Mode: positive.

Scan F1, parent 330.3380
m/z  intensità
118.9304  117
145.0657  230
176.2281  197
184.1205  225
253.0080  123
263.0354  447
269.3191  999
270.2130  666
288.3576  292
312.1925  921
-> Tentative composition C20H44NO2+. Some main peaks are unassigned, so the spectrum may be mixed. Retention 24.3 min.

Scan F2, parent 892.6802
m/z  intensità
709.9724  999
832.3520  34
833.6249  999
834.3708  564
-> Composition C50H96NNaO8P+; not identified further. A better scan would help confirm this. Some main peaks are unassigned, so the spectrum may be mixed. Retention 24.3 min.

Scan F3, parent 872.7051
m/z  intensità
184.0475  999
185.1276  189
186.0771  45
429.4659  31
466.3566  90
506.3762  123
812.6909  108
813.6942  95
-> Tentative composition C50H97NO8P+. The selected precursor is its M+2 isotope peak. Retention 24.3 min.

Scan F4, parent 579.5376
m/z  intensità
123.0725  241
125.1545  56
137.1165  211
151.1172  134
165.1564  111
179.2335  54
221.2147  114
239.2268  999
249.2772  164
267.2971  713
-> Composition C37H71O4+; not identified further. A better scan would help confirm this. Some main peaks are unassigned, so the spectrum may be mixed. Retention 24.3 min.

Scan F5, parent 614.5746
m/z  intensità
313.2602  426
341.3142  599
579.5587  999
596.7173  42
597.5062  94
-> Tentative composition C37H76NO5+. Retention 24.4 min.

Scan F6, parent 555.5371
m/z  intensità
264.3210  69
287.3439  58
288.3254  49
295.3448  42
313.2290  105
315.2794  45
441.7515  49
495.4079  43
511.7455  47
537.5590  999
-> Tentative composition C35H71O4+. This ion alone may not settle the call. Some main peaks are unassigned, so the spectrum may be mixed. Retention 24.4 min.

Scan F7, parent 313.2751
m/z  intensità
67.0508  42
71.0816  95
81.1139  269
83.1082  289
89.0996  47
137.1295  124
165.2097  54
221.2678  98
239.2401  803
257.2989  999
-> Tentative composition C19H37O3+. Some main peaks are unassigned, so the spectrum may be mixed. Retention 24.4 min.

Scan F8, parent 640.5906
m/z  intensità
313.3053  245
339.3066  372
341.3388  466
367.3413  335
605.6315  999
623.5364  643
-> Tentative composition C39H78NO5+. Some main peaks are unassigned, so the spectrum may be mixed. Retention 24.4 min.

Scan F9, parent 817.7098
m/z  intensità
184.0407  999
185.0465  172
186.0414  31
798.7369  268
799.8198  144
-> Tentative composition C47H96N2O6P+. The selected precursor is its M+2 isotope peak. Retention 24.4 min.

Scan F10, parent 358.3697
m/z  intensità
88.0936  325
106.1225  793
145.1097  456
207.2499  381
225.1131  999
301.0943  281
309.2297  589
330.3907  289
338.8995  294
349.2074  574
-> Tentative composition C22H48NO2+. Retention 24.5 min.

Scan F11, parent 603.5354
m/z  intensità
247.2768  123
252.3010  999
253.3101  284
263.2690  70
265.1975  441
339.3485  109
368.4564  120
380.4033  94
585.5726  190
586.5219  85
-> Tentative composition C37H72NaO4+. This ion alone may not settle the call. Retention 24.5 min.

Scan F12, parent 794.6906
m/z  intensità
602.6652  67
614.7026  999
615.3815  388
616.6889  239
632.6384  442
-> Composition C48H92NO7+; not identified further. A better scan would help confirm this. Some main peaks are unassigned, so the spectrum may be mixed. Retention 24.6 min.

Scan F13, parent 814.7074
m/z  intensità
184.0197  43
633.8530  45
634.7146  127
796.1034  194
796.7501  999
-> Tentative composition C48H94NO8+. The selected precursor is its M+2 isotope peak. Retention 24.6 min.

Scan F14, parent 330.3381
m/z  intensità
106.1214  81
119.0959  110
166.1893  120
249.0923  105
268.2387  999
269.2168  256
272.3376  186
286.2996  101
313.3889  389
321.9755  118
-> Tentative composition C20H44NO2+. Some main peaks are unassigned, so the spectrum may be mixed. Retention 24.7 min.

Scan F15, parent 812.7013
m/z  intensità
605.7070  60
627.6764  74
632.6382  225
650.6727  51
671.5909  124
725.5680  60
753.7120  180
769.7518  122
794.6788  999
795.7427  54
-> Tentative composition C48H94NO8+. Retention 24.7 min.

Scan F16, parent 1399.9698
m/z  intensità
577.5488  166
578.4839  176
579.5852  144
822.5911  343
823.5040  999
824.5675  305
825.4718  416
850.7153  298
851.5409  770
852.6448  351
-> Tentative composition C77H141O17P2+. This ion alone may not settle the call. Some main peaks are unassigned, so the spectrum may be mixed. Retention 24.7 min.

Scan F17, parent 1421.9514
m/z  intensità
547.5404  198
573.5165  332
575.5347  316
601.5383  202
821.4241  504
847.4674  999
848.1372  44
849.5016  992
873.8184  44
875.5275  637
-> Tentative composition C77H140NaO17P2+. This ion alone may not settle the call. Some main peaks are unassigned, so the spectrum may be mixed. Retention 24.7 min.

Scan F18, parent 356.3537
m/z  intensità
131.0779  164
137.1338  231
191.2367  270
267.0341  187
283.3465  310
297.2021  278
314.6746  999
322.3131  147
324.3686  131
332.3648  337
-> Composition C22H46NO2+; not identified further. Some main peaks are unassigned, so the spectrum may be mixed. Retention 24.8 min.

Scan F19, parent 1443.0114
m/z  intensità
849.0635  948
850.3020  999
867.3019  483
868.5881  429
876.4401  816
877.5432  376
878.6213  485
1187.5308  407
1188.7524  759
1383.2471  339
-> Tentative composition C79H146NO17P2+. Some main peaks are unassigned, so the spectrum may be mixed. Retention 24.8 min.

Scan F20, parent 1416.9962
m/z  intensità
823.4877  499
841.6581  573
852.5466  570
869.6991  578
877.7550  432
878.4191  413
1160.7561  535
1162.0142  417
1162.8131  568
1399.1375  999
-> Tentative composition C77H144NO17P2+. Retention 24.8 min.

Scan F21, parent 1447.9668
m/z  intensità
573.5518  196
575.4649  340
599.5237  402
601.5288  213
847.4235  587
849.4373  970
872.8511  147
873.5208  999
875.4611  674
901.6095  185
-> Tentative composition C79H142NaO17P2+. This ion alone may not settle the call. Some main peaks are unassigned, so the spectrum may be mixed. Retention 24.8 min.

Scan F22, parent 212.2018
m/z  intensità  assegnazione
72.0575  999
100.1146  50
123.1394  52
136.1302  95
152.0958  220
155.1446  57  C10H19O+
179.1379  65
195.1846  125
-> Tentative composition C13H26NO+. (p = 0.73). Retention 24.9 min.

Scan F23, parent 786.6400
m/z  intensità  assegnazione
95.0859  36
97.1016  38
184.0741  334  C5H15NO4P+
294.3168  81  C20H40N+
313.2749  62  C19H37O3+
321.3164  41  C22H41O+
367.3221  119  C23H43O3+
392.2939  149  C20H43NO4P+
395.3536  999  C25H47O3+
423.3851  79  C27H51O3+
-> A weak lead: PE O-40:2, C45H88NO7P, [M+H]+. (p = 0.55). Retention 24.9 min.

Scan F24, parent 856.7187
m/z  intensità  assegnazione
184.0137  999
592.5883  31
714.6956  37
715.8002  54
796.6646  90  C47H91NO6P+
856.7081  431
-> Tentative composition C50H99NO7P+. A better scan would help confirm this. (p = 0.72). Retention 24.9 min.

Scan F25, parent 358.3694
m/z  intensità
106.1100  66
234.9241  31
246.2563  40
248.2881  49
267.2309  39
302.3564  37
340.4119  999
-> Tentative composition C22H48NO2+. Retention 24.9 min.

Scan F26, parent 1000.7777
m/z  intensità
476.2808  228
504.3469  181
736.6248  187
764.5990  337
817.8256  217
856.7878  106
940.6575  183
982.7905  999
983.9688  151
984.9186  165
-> Tentative composition C60H107NO8P+. A better scan would help confirm this. Retention 25.0 min.

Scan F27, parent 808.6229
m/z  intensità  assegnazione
120.9667  501
164.0092  781  C2H8NNaO4P+
184.0743  302
264.2700  999  C18H34N+
278.2857  478  C19H36N+
307.3011  243  C21H39O+
497.3023  167  C25H47NaO6P+
645.6213  241  C43H81O3+
667.6029  217  C43H80NaO3+
765.5804  772  C43H83NaO7P+
-> Tentative composition C45H88NNaO7P+. This ion alone may not settle the call. (p = 0.88). Retention 25.0 min.

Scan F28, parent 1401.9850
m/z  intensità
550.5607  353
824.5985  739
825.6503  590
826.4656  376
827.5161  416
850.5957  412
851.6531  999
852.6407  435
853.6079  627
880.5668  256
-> Tentative composition C77H143O17P2+. This ion alone may not settle the call. Some main peaks are unassigned, so the spectrum may be mixed. Retention 25.0 min.

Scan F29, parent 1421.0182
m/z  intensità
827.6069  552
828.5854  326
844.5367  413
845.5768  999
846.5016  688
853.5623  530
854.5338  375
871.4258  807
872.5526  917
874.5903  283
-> Tentative composition C77H146NO17P2+. The selected precursor is its M+2 isotope peak. Retention 25.1 min.

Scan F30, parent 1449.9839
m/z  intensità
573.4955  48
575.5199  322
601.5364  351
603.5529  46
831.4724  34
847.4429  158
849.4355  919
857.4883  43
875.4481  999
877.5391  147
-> Tentative composition C79H144NaO17P2+. This ion alone may not settle the call. Some main peaks are unassigned, so the spectrum may be mixed. Retention 25.2 min.

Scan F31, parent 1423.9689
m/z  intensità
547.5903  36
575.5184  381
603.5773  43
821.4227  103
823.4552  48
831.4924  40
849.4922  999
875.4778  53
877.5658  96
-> Tentative composition C77H142NaO17P2+. This ion alone may not settle the call. Some main peaks are unassigned, so the spectrum may be mixed. Retention 25.2 min.

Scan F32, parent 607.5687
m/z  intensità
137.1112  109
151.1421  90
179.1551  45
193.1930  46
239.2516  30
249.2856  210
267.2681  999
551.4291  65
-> Composition C39H75O4+; not identified further. A better scan would help confirm this. Retention 25.2 min.

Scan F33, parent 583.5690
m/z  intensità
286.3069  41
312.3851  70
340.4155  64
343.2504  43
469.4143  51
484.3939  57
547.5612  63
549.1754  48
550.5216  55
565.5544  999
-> Composition C37H75O4+; not identified further. A better scan would help confirm this. Retention 25.2 min.

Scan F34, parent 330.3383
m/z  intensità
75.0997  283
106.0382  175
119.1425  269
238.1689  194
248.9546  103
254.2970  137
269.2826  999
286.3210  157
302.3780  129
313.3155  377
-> Tentative composition C20H44NO2+. Retention 25.3 min.

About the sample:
Sample origin: Homo sapiens
Acquired on: LTQ Orbitrap Velos
Sample: time: 48 h; strain: HEK293T; treatment: viral protein NSP7 plasmid; material: cells
Project: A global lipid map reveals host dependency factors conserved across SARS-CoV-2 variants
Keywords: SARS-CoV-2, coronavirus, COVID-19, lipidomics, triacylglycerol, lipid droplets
